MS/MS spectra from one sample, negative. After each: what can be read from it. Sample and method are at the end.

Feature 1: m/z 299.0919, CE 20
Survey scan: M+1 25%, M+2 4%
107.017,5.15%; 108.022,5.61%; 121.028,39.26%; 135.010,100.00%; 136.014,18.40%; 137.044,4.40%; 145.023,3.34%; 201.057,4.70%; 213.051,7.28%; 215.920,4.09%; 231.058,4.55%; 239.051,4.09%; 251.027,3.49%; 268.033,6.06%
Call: Ion C17H15O5-, likely [M-H]- of C17H16O5; structure open. It comes off at 0.5 min.
Possible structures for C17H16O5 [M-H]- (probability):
  COc1ccc(C2COc3cc(O)ccc3C2=O)c(OC)c1: 12%
  O=C(Cc1ccc2c(c1)OCCCO2)c1ccc(O)cc1O: 6%
  ethyl 4-[2-(2,4-dihydroxyphenyl)-2-oxoethyl]benzoate, CCOC(=O)c1ccc(CC(=O)c2ccc(O)cc2O)cc1: 6%
  something else: 76%

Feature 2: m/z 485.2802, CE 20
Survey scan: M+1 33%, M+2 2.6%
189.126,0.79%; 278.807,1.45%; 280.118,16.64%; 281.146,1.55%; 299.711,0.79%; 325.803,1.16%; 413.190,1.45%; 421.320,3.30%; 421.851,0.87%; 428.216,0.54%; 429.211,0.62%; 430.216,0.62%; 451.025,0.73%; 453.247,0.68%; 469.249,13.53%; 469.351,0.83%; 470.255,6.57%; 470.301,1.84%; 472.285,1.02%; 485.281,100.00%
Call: Tentative composition C29H42O4P-. This scan alone may not settle the call. It comes off at 1.8 min.

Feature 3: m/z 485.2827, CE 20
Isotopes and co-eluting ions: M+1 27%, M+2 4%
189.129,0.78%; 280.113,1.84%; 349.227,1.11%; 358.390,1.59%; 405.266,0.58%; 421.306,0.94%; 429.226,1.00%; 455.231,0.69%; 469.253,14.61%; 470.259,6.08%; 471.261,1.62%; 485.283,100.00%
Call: [M-H]- of C29H43O4P; best candidate, uncertain: CC(C)(C)c1cc2c(c(C(C)(C)C)c1)OP(=O)(O)Oc1c(cc(C(C)(C)C)cc1C(C)(C)C)C2. This scan alone may not settle the call. It comes off at 1.8 min.
Possible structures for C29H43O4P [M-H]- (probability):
  CC(C)(C)c1cc2c(c(C(C)(C)C)c1)OP(=O)(O)Oc1c(cc(C(C)(C)C)cc1C(C)(C)C)C2: 58%
  something else: 42%
Peak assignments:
  485.283 C29H42O4P- (precursor)
  469.253 C28H38O4P- loss of CH4
  189.129 C13H17O-

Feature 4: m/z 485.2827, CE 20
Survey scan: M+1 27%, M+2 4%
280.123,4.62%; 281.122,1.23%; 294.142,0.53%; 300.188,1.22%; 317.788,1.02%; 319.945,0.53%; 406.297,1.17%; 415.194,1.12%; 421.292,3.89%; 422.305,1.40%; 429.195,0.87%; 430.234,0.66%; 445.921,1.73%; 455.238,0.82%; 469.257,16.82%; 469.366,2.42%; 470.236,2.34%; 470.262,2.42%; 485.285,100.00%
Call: Tentative composition C29H42O4P-. This scan alone may not settle the call. It comes off at 1.8 min.

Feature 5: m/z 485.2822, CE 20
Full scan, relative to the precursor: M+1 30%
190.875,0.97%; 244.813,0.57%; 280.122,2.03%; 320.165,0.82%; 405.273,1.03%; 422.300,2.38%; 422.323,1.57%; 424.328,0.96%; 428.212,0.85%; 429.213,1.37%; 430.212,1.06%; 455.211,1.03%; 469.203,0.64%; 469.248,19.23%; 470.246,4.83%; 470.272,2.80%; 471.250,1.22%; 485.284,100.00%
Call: Tentative composition C29H42O4P-. This scan alone may not settle the call. It comes off at 1.8 min.

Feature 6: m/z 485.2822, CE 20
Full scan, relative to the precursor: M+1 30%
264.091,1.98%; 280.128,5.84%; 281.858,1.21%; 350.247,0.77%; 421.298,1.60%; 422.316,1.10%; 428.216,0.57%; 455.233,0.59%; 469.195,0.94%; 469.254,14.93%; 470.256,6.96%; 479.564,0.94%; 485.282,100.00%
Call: Tentative composition C29H42O4P-. This scan alone may not settle the call. It comes off at 1.8 min.

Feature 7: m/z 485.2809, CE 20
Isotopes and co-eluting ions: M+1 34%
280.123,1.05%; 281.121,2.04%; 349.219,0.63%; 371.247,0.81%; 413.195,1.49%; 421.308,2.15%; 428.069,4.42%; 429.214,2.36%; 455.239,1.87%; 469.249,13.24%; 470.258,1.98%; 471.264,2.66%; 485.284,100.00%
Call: [M-H]- of C29H43O4P; best candidate, uncertain: CC(C)(C)c1cc2c(c(C(C)(C)C)c1)OP(=O)(O)Oc1c(cc(C(C)(C)C)cc1C(C)(C)C)C2. This scan alone may not settle the call. It comes off at 1.8 min.
Possible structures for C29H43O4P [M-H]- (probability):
  CC(C)(C)c1cc2c(c(C(C)(C)C)c1)OP(=O)(O)Oc1c(cc(C(C)(C)C)cc1C(C)(C)C)C2: 58%
  something else: 42%
Peak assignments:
  485.284 C29H42O4P- (precursor)
  471.264 C28H40O4P- loss of CH2
  470.258 C28H39O4P-•
  469.249 C28H38O4P- loss of CH4

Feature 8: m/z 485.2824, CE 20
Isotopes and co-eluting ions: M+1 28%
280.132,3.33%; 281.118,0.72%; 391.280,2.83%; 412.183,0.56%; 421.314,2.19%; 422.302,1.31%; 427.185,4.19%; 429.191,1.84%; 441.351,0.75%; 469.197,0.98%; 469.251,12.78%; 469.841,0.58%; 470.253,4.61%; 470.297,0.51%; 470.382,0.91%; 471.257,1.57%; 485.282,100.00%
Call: Tentative composition C29H42O4P-. This scan alone may not settle the call. It comes off at 1.8 min.

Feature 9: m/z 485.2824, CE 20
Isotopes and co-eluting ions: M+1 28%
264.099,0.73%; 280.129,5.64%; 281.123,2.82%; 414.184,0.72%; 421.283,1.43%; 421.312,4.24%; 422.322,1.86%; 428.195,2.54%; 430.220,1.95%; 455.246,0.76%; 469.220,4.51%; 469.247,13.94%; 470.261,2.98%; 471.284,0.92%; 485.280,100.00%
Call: Tentative composition C29H42O4P-. This scan alone may not settle the call. It comes off at 1.8 min.

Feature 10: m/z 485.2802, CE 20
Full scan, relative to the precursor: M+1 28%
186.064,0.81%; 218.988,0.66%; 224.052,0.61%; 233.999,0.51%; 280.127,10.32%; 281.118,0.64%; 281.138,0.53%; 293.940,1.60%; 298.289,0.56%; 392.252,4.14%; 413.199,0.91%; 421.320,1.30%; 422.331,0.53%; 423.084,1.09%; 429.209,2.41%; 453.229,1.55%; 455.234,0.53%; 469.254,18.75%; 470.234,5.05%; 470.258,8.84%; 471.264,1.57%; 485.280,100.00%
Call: Tentative composition C29H42O4P-. This scan alone may not settle the call. It comes off at 1.8 min.

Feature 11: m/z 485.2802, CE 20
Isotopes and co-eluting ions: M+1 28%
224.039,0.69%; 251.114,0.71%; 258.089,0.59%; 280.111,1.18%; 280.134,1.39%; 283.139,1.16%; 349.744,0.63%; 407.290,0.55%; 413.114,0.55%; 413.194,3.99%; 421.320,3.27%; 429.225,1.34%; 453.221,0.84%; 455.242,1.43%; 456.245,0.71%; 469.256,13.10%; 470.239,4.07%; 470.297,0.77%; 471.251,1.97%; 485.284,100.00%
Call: Tentative composition C29H42O4P-. This scan alone may not settle the call. It comes off at 1.8 min.

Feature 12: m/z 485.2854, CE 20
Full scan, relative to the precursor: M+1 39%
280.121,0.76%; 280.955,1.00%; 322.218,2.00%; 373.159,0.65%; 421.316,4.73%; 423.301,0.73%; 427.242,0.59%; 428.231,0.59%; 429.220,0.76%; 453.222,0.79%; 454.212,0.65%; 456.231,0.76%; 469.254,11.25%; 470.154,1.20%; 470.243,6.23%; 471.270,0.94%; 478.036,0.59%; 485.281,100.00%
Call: Tentative composition C29H42O4P-. This scan alone may not settle the call. It comes off at 1.8 min.

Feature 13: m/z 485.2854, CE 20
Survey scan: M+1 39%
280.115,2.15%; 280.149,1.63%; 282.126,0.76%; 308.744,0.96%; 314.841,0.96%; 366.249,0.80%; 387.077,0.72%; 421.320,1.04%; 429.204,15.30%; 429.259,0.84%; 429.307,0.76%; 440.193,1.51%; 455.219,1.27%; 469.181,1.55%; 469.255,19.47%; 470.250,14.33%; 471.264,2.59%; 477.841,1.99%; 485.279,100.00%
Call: Tentative composition C29H42O4P-. This scan alone may not settle the call. It comes off at 1.8 min.

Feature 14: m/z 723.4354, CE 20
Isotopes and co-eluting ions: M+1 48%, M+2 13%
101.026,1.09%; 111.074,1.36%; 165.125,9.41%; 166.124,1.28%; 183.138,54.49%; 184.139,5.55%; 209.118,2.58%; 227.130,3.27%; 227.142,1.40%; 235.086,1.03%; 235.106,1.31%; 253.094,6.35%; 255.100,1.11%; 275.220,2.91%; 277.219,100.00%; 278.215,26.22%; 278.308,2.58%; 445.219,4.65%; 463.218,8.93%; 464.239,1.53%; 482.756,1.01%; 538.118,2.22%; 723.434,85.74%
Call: Tentative composition C39H63O12-. It comes off at 2.3 min.
Peak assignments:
  723.434 C39H63O12- (precursor)
  463.218 C21H35O11-
  277.219 C18H29O2-
  253.094 C9H17O8-
  183.138 C11H19O2-

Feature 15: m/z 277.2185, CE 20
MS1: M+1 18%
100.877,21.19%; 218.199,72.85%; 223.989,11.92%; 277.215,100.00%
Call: Tentative composition C18H29O2-. This scan alone may not settle the call. Much of the strong signal is not assigned to this ion. It comes off at 2.4 min.

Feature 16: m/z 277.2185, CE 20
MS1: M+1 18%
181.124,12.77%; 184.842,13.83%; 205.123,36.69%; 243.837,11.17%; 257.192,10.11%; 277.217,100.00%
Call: Tentative composition C18H29O2-. It comes off at 2.4 min.
Peak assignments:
  277.217 C18H29O2- (precursor)
  205.123 C13H17O2- loss of C5H12
  181.124 C11H17O2- loss of C7H12

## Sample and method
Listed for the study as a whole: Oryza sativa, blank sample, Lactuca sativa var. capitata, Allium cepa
Acquired on: Waters Xevo G2 Q-Tof
Sample: growth med: soil (promix and vermiculite); organism: Arachis hypogaea; tissue: leaf, stem
Project: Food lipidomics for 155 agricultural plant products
